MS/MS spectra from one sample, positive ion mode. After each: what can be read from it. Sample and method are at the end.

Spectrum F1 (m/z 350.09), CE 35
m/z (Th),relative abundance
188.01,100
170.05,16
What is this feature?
C13H20NO8S+; most likely C13H19NO8S as [M+H]+. No structure assigned. This scan alone may not settle the call. Confidence 0.79. Elutes at 13.3 min.

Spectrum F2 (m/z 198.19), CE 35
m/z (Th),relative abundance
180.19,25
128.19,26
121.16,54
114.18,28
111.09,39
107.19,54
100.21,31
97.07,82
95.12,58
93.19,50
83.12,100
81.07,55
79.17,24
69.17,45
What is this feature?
Best ion formula, uncertain: C12H24NO+. The call may need more than this one scan. Elutes at 13.5 min.

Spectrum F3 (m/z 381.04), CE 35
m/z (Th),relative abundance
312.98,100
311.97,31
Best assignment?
Likely inorganic or metal-containing ion. This scan alone may not settle the call. Confidence 0.78. Elutes at 13.9 min.

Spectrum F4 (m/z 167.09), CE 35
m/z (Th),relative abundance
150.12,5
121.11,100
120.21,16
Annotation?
Best ion formula, uncertain: C9H12NO2+. What was isolated is the M+1 isotope of that ion. Elutes at 14.3 min.

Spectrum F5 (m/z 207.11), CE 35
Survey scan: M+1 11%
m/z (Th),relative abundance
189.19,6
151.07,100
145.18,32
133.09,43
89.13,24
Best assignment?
Best ion formula, uncertain: C11H15N2O2+. This ion alone may not settle the call. Elutes at 14.4 min.

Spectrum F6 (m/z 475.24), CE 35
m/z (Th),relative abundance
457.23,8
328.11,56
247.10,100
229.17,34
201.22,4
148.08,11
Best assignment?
Best ion formula, uncertain: C20H35N4O9+. The call may need more than this one scan. Confidence 0.61. Elutes at 14.6 min.

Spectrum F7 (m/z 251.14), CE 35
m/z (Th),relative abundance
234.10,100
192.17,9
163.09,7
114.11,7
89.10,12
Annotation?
Best ion formula, uncertain: C13H19N2O3+. This scan alone may not settle the call. Elutes at 14.8 min.

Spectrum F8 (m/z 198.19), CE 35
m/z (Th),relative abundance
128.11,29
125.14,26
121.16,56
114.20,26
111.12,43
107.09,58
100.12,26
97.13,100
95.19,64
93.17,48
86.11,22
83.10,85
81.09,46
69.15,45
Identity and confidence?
Best ion formula, uncertain: C12H24NO+. The call may need more than this one scan. Elutes at 15.3 min.

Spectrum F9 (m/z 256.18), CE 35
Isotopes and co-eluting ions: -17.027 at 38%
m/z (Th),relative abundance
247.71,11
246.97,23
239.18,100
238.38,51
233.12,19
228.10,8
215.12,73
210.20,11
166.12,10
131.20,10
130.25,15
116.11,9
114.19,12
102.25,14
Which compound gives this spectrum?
Best ion formula, uncertain: C10H26NO6+. The call may need more than this one scan. Elutes at 15.6 min.

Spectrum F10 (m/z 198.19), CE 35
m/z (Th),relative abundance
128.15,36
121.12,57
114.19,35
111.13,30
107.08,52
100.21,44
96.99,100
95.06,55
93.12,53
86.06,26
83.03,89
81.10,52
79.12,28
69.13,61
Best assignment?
Best ion formula, uncertain: C12H24NO+. The call may need more than this one scan. Elutes at 16.1 min.

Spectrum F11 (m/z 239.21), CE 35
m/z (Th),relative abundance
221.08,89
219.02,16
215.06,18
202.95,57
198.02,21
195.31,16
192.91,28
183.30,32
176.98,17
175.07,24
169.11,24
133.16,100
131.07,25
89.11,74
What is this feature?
Best ion formula, uncertain: C14H27N2O+. The call may need more than this one scan. Elutes at 16.3 min.

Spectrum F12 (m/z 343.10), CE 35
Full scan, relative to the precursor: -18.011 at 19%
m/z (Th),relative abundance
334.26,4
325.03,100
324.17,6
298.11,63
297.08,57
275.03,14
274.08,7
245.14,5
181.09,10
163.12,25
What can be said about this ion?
Best ion formula, uncertain: C15H19O9+. The call may need more than this one scan. Elutes at 16.8 min.

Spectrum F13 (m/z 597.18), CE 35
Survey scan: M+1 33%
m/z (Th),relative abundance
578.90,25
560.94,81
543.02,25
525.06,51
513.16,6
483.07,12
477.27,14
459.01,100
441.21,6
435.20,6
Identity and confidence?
Best ion formula, uncertain: C27H33O15+. The call may need more than this one scan. Elutes at 17.1 min.

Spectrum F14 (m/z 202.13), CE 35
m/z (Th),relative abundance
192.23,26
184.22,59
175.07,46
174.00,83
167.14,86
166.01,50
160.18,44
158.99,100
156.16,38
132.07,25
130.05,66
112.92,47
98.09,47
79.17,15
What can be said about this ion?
Best ion formula, uncertain: C12H16N3+. The call may need more than this one scan. Elutes at 17.4 min.

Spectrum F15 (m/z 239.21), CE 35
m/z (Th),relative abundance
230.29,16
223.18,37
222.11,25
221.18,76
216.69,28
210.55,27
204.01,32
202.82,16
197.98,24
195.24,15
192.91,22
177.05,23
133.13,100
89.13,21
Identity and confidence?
Best ion formula, uncertain: C14H27N2O+. The call may need more than this one scan. The spectrum may be mixed. Elutes at 18.4 min.

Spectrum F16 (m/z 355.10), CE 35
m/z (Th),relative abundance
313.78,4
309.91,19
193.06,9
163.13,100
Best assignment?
Best ion formula, uncertain: C16H19O9+. The call may need more than this one scan. Elutes at 18.6 min.

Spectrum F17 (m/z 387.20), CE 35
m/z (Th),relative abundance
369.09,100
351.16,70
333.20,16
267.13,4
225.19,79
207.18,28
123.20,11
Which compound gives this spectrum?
Best ion formula, uncertain: C19H31O8+. The call may need more than this one scan. Elutes at 18.6 min.

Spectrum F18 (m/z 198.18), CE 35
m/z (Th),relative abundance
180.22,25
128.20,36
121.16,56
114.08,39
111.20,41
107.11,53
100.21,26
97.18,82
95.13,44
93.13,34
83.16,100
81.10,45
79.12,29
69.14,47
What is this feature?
Best ion formula, uncertain: C12H24NO+. The call may need more than this one scan. Elutes at 18.9 min.

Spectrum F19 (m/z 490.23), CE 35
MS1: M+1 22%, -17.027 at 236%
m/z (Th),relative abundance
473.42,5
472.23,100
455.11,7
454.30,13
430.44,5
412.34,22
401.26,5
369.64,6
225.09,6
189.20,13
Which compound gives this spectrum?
Best ion formula, uncertain: C22H36NO11+. The call may need more than this one scan. Elutes at 19.9 min.

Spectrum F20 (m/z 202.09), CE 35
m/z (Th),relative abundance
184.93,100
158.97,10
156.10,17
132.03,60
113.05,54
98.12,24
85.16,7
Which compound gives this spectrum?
Best ion formula, uncertain: C9H16NO2S+. The call may need more than this one scan. Elutes at 20.2 min.

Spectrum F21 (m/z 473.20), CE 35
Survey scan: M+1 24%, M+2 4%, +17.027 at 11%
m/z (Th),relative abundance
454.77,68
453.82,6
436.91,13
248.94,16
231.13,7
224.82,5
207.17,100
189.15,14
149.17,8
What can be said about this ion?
Best ion formula, uncertain: C22H33O11+. The call may need more than this one scan. Elutes at 20.4 min.

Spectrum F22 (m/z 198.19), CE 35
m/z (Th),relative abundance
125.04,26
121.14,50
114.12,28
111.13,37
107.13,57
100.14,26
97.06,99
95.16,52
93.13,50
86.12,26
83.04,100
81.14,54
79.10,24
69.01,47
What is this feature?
Best ion formula, uncertain: C12H24NO+. The call may need more than this one scan. Elutes at 20.9 min.

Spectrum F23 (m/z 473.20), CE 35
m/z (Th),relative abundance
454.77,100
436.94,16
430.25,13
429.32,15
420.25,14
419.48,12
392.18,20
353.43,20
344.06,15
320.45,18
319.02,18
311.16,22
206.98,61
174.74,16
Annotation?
Best ion formula, uncertain: C22H33O11+. The call may need more than this one scan. Elutes at 21.1 min.

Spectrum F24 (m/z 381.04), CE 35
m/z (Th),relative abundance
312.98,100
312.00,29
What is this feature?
Likely inorganic or metal-containing ion. This scan alone may not settle the call. Confidence 0.78. Elutes at 21.3 min.

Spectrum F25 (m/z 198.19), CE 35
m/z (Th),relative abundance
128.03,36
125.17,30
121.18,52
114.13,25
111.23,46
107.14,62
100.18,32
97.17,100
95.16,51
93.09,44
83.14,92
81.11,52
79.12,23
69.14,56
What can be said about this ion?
Best ion formula, uncertain: C12H24NO+. The call may need more than this one scan. Elutes at 21.5 min.

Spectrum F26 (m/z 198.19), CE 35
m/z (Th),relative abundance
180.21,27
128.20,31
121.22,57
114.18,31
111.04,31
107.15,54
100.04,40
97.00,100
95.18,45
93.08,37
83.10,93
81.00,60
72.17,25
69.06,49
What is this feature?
Best ion formula, uncertain: C12H24NO+. The call may need more than this one scan. Elutes at 22.0 min.

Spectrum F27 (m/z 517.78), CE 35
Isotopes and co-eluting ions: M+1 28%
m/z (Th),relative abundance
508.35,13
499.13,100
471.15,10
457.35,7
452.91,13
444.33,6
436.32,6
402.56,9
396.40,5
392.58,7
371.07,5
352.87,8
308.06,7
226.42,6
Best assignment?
Likely multiply charged ion. This ion alone may not settle the call. Confidence 0.90. Elutes at 22.3 min.

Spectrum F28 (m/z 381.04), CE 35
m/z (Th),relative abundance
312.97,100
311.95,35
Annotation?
Likely inorganic or metal-containing ion. This scan alone may not settle the call. Confidence 0.78. Elutes at 22.6 min.

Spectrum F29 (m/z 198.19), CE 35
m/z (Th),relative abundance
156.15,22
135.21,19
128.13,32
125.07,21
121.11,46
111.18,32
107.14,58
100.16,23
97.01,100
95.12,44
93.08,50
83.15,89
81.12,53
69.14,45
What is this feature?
Best ion formula, uncertain: C12H24NO+. The call may need more than this one scan. Elutes at 22.7 min.

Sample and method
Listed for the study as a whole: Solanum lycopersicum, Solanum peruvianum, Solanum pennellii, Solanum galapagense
MS platform: LTQ-FT (Thermo Fisher Scientific)
Run details: cultivar: Furikoma; tissue: fruit; organism: Solanum lycopersicum
Data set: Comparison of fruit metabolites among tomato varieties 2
